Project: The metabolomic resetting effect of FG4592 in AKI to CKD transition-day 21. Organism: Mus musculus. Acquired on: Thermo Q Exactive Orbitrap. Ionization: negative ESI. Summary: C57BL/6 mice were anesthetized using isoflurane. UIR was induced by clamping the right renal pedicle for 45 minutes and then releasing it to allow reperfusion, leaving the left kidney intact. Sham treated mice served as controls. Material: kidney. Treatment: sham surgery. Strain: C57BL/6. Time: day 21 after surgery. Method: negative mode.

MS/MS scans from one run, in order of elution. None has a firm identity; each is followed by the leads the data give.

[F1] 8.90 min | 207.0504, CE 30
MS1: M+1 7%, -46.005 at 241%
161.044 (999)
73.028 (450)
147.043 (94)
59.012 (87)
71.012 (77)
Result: Ion formula probably C7H11O7-. Confidence 0.68.
Annotated peaks: 59.012: C2H3O2- | 71.012: C3H3O2- | 73.028: C3H5O2- | 161.044: C6H9O5- (CH2O2 lost)

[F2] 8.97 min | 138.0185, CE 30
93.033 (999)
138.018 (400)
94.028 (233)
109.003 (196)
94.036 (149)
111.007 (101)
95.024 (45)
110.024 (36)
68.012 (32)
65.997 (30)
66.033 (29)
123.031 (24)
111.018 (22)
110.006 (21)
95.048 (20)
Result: C6H4NO3-; most likely C6H5NO3 as [M-H]-. No structure assigned. The spectrum may be mixed.

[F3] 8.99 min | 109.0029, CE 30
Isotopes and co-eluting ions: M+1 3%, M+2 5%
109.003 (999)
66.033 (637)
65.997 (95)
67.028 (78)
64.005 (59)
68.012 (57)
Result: Neutral losses: HNCO to 65.997.

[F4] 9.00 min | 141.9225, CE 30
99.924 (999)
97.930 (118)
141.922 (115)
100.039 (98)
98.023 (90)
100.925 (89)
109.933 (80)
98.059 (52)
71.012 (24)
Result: Reads as inorganic or metal-containing ion. Confidence 0.80. The spectrum may be mixed.

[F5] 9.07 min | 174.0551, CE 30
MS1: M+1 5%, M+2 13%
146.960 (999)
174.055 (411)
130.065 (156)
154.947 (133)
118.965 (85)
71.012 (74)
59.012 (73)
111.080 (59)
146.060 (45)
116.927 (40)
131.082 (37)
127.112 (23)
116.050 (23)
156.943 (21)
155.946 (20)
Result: C10H8NO2-; most likely C10H9NO2 as [M-H]-. No structure assigned. Much of the strong signal is not assigned to this ion.

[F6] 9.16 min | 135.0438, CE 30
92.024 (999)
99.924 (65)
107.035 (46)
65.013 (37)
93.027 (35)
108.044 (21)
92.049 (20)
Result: C8H7O2-; most likely C8H8O2 as [M-H]-. No structure assigned. The spectrum may be mixed.

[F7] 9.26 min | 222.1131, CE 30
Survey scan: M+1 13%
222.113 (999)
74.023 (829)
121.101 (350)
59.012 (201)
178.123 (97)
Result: C12H16NO3-; most likely C12H17NO3 as [M-H]-. No structure assigned. Likely class: Carboxylic acids and derivatives. Confidence 0.82.
Annotated peaks: 59.012: C2H3O2- | 74.023: C2H4NO2- | 121.101: C9H13- | 178.123: C11H16NO- (CO2 lost) | 222.113: C12H16NO3- precursor

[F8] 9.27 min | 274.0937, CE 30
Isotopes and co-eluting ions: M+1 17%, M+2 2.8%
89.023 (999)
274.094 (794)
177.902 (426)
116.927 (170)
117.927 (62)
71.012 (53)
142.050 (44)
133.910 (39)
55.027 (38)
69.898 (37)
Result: Small ions: 89.023 C3H5O3-, 71.012 C3H3O2-. Possible markers: 89.023 (lactate).

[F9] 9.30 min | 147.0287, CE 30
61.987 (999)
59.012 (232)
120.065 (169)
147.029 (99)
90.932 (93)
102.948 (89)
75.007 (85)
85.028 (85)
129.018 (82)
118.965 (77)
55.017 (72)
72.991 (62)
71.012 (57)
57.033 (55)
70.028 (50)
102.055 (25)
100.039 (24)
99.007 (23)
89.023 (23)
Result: Ion formula probably C5H7O5-. Another ion of the same compound would help confirm this. Much of the strong signal is not assigned to this ion. The spectrum may be mixed.

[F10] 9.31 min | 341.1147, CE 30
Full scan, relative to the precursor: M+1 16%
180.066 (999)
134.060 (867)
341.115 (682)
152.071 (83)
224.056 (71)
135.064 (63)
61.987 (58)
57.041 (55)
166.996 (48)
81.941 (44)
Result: Formula candidates: C18H17N2O5- (88% of fragment height).

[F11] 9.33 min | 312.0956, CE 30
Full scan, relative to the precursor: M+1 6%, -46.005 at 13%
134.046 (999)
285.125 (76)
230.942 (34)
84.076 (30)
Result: Ion formula probably C11H14N5O6-. Confidence 0.52.

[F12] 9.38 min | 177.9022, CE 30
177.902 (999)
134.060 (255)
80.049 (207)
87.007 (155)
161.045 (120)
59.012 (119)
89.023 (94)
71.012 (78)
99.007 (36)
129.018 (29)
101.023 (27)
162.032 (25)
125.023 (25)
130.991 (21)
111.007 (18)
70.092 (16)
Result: Unassigned. The spectrum may be mixed.

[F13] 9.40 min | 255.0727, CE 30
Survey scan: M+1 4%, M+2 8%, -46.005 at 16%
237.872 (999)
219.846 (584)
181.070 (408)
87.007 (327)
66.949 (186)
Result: Neutral losses: C2H2O3 to 181.070. Small ions: 87.007 C3H3O3-.

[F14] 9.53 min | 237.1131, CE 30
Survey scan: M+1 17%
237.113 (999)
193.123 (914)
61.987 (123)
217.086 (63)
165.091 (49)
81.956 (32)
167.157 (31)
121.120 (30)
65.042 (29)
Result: Formula candidates: C13H17O4- (58% of fragment height). Under C13H17O4-: fragments: 193.123 C12H17O2-, 165.091 C10H13O2-. Neutral losses: CO2 to 193.123.

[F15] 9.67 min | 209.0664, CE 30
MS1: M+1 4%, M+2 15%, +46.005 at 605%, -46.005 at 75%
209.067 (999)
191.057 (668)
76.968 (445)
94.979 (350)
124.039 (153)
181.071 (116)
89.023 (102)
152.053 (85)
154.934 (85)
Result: Neutral losses: CO to 181.071. Small ions: 89.023 C3H5O3-. Possible markers: 89.023 (lactate).
